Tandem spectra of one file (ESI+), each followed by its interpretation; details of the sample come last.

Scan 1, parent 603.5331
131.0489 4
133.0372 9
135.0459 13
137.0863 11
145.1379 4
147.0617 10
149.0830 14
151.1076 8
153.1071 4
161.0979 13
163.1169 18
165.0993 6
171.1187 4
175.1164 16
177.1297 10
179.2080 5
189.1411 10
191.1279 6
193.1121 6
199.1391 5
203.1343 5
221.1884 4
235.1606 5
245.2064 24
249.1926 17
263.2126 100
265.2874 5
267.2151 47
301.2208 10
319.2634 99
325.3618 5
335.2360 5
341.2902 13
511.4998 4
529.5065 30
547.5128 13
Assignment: Ion formula probably C39H71O4+. Some main peaks are unassigned, so the spectrum may be mixed. Retention 1031 s.

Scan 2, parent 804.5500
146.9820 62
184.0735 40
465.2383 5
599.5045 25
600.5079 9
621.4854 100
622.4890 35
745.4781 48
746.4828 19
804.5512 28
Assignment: Tentatively the lipid PC 36:4 (C44H80NO8P, [M+Na]+). (p = 0.54). Retention 1045 s.
Peaks:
- 146.9820 C2H5NaO4P+
- 599.5045 C39H67O4+
- 745.4781 C41H71NaO8P+ loss of C3H9N
- 804.5512 precursor

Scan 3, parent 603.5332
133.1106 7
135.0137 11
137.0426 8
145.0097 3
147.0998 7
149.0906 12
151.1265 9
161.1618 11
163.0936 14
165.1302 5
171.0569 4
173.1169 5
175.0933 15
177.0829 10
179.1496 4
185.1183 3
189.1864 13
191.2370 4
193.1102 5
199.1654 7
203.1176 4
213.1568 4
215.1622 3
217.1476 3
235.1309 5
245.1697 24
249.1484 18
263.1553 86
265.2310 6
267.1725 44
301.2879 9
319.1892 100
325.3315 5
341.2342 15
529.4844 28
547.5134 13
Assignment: Ion formula probably C39H71O4+. Retention 1042 s.

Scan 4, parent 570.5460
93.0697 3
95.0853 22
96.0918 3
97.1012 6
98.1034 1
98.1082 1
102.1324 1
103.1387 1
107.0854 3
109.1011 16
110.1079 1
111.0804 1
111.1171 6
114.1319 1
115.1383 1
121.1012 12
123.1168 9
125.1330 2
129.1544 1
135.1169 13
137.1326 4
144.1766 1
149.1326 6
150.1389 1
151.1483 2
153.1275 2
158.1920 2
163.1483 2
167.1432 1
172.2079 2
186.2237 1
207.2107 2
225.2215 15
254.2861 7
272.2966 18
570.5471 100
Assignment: Small ions: 163.1483 C12H19+, 153.1275 C10H17O+, 151.1483 C11H19+, 149.1326 C11H17+, 137.1326 C10H17+, 135.1169 C10H15+, 125.1330 C9H17+, 123.1168 C9H15+, 121.1012 C9H13+, 111.1171 C8H15+, 109.1011 C8H13+, 107.0854 C8H11+, 97.1012 C7H13+, 95.0853 C7H11+, 93.0697 C7H9+. No formula scored well. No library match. Retention 942 s.

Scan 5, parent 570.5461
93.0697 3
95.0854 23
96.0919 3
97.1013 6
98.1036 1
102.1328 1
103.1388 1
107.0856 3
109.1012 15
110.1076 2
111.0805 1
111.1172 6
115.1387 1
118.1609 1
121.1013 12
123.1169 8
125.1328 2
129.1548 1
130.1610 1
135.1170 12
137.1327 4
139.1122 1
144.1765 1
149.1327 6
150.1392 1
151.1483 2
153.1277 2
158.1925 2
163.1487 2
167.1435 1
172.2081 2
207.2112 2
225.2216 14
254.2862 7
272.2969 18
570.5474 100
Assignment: Small ions: 163.1487 C12H19+, 153.1277 C10H17O+, 151.1483 C11H19+, 149.1327 C11H17+, 137.1327 C10H17+, 135.1170 C10H15+, 125.1328 C9H17+, 123.1169 C9H15+, 121.1013 C9H13+, 111.1172 C8H15+, 109.1012 C8H13+, 107.0856 C8H11+, 97.1013 C7H13+, 95.0854 C7H11+, 93.0697 C7H9+. No formula scored well. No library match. Retention 951 s.

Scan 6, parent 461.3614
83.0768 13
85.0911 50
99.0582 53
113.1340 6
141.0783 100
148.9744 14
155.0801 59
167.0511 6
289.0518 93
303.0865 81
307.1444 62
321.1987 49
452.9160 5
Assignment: The ion is C29H49O4+. A better scan would help confirm this. Some main peaks are unassigned, so the spectrum may be mixed. Retention 956 s.

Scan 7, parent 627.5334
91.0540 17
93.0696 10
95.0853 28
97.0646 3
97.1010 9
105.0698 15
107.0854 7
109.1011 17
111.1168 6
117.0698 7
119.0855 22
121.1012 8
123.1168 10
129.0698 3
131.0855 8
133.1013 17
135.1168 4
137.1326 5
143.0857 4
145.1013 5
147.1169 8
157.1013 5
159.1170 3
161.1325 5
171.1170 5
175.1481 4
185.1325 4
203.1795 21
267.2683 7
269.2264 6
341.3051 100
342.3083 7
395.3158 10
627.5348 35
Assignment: Ion formula probably C41H71O4+. Retention 1006 s.
Peaks:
- 91.0540 C7H7+
- 93.0696 C7H9+
- 95.0853 C7H11+
- 97.1010 C7H13+
- 105.0698 C8H9+
- 107.0854 C8H11+
- 109.1011 C8H13+
- 111.1168 C8H15+
- 117.0698 C9H9+
- 119.0855 C9H11+
- 121.1012 C9H13+
- 123.1168 C9H15+
- 131.0855 C10H11+
- 133.1013 C10H13+
- 135.1168 C10H15+
- 137.1326 C10H17+
- 145.1013 C11H13+
- 147.1169 C11H15+
- 157.1013 C12H13+
- 161.1325 C12H17+
- 171.1170 C13H15+
- 203.1795 C15H23+
- 267.2683 C18H35O+
- 269.2264 C20H29+
- 341.3051 C21H41O3+
- 395.3158 C24H43O4+
- 627.5348 precursor

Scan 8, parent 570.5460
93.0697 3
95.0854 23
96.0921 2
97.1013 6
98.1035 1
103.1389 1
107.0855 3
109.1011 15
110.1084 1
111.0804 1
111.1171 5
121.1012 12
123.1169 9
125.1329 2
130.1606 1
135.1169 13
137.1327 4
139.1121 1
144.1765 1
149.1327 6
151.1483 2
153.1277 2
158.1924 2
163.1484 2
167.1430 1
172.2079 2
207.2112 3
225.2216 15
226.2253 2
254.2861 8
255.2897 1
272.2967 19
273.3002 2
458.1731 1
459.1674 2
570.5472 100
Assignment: Small ions: 163.1484 C12H19+, 153.1277 C10H17O+, 151.1483 C11H19+, 149.1327 C11H17+, 137.1327 C10H17+, 135.1169 C10H15+, 125.1329 C9H17+, 123.1169 C9H15+, 121.1012 C9H13+, 111.1171 C8H15+, 109.1011 C8H13+, 107.0855 C8H11+, 97.1013 C7H13+, 95.0854 C7H11+, 93.0697 C7H9+. No formula scored well. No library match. Retention 933 s.

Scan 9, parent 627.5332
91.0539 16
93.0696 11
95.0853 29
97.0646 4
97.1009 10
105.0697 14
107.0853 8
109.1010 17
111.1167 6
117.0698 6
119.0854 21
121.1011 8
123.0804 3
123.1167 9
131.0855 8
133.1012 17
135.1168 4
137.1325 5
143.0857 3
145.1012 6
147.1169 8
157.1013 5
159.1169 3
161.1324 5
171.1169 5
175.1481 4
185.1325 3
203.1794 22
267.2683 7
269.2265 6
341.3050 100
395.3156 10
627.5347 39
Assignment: Ion formula probably C41H71O4+. Retention 1014 s.
Peaks:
- 91.0539 C7H7+
- 93.0696 C7H9+
- 95.0853 C7H11+
- 97.1009 C7H13+
- 105.0697 C8H9+
- 107.0853 C8H11+
- 109.1010 C8H13+
- 111.1167 C8H15+
- 117.0698 C9H9+
- 119.0854 C9H11+
- 121.1011 C9H13+
- 123.1167 C9H15+
- 131.0855 C10H11+
- 133.1012 C10H13+
- 135.1168 C10H15+
- 137.1325 C10H17+
- 145.1012 C11H13+
- 147.1169 C11H15+
- 157.1013 C12H13+
- 161.1324 C12H17+
- 171.1169 C13H15+
- 203.1794 C15H23+
- 267.2683 C18H35O+
- 269.2265 C20H29+
- 341.3050 C21H41O3+
- 395.3156 C24H43O4+
- 627.5347 precursor

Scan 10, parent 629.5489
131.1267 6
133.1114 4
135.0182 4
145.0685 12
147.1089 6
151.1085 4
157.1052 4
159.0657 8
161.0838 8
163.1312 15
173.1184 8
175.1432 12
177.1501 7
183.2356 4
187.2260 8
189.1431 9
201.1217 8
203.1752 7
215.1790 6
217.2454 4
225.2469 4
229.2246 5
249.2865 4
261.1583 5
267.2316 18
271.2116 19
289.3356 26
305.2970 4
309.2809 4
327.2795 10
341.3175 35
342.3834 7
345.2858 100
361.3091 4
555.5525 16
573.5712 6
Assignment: Ion formula probably C41H73O4+. A better scan would help confirm this. Some main peaks are unassigned, so the spectrum may be mixed. Retention 1072 s.

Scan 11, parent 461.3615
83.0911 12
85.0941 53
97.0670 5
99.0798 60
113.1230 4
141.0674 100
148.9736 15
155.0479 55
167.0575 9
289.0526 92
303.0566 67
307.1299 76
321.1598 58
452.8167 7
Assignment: The ion is C29H49O4+. A better scan would help confirm this. Some main peaks are unassigned, so the spectrum may be mixed. Retention 949 s.

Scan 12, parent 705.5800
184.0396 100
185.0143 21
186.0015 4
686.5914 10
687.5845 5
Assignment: Ion formula probably C40H82O7P+. A better scan would help confirm this. Some main peaks are unassigned, so the spectrum may be mixed. Retention 1082 s.

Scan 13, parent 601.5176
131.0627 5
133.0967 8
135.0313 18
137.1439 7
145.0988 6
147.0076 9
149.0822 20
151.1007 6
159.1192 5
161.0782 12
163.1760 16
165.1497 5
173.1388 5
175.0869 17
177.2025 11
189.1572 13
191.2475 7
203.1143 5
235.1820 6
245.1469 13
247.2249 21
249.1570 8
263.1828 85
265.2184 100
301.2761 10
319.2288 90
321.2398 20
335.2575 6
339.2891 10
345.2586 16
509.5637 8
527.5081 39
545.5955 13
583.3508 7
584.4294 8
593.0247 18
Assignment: Ion formula probably C39H69O4+. A better scan would help confirm this. Retention 928 s.

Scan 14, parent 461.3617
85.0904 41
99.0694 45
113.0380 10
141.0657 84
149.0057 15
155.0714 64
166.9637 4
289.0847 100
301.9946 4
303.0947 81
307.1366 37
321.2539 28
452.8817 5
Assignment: Ion formula probably C29H49O4+. A better scan would help confirm this. Some main peaks are unassigned, so the spectrum may be mixed. Retention 983 s.

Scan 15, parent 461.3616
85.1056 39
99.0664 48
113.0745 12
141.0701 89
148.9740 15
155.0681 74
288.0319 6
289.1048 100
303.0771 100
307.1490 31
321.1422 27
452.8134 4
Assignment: The ion is C29H49O4+. A better scan would help confirm this. Some main peaks are unassigned, so the spectrum may be mixed. Retention 995 s.

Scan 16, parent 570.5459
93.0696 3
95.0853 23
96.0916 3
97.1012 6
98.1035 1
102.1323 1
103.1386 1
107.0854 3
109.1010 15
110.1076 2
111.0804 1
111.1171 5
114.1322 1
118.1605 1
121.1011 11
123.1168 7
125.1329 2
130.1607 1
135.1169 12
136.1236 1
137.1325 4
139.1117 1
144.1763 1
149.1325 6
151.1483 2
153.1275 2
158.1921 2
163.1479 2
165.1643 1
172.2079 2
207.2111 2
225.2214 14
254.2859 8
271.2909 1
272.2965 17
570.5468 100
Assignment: Small ions: 163.1479 C12H19+, 153.1275 C10H17O+, 151.1483 C11H19+, 149.1325 C11H17+, 137.1325 C10H17+, 135.1169 C10H15+, 125.1329 C9H17+, 123.1168 C9H15+, 121.1011 C9H13+, 111.1171 C8H15+, 109.1010 C8H13+, 107.0854 C8H11+, 97.1012 C7H13+, 95.0853 C7H11+, 93.0696 C7H9+. No formula scored well. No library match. Retention 964 s.

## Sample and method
Organism: Homo sapiens
Mass spectrometer: LTQ Velos ETD
Run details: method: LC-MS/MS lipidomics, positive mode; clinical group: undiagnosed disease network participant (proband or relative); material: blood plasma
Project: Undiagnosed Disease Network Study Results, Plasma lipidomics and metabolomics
